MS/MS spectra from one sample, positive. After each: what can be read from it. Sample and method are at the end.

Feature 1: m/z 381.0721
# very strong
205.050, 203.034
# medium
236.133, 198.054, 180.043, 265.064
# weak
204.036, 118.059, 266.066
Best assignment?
Reads as inorganic or metal-containing ion. This scan alone may not settle the call. (p = 0.62). Retention 0.3 min.

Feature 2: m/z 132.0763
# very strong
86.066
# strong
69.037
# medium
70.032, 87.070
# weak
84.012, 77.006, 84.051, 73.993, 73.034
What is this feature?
Tentative composition C4H10N3O2+. This scan alone may not settle the call. Much of the strong signal is not assigned to this ion. Retention 0.4 min.

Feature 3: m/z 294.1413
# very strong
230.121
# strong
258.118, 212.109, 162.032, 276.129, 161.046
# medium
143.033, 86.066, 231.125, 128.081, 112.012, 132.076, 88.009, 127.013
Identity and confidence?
Neutral losses: H2O to 276.129. Retention 0.4 min.

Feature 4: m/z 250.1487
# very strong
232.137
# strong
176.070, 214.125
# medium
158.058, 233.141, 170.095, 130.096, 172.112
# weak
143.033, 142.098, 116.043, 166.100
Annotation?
Neutral losses: H2O to 232.137. Retention 0.5 min.

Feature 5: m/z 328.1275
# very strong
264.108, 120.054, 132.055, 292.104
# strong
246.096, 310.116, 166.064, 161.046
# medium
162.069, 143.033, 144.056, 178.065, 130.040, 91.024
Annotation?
Neutral losses: H2O to 310.116. By mass alone: 132.055 C7H6N3+, 130.040 C7H4N3+. Retention 0.6 min.

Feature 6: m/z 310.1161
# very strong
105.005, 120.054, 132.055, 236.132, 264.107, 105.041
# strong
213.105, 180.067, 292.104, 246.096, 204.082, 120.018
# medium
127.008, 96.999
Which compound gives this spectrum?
Neutral losses: H2O to 292.104. By mass alone: 132.055 C7H6N3+. Retention 0.6 min.

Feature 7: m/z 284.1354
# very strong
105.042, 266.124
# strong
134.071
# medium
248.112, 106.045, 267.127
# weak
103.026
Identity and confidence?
Ranked ion formulas (unconfirmed): C10H22NO8+, score 0.61; C11H18N5O4+, score 0.37. If right, neutral C10H21NO8, [M+H]+. If C10H22NO8+: main product ions: 266.124 C10H20NO7+, 248.112 C10H18NO6+. Neutral losses: H2O to 266.124. Retention 0.6 min.

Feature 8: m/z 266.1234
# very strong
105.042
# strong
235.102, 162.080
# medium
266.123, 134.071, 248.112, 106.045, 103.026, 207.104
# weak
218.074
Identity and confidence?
Ranked ion formulas (unconfirmed): C10H20NO7+, score 0.60. Retention 0.7 min.

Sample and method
Organism listed for the study: Several mushrooms species
MS platform: impact HD
Extract: methanol
Material: mushroom fruiting body tissue
Setting: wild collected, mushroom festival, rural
Dataset: Mount Pisgah Mushrooms 2019 Samples
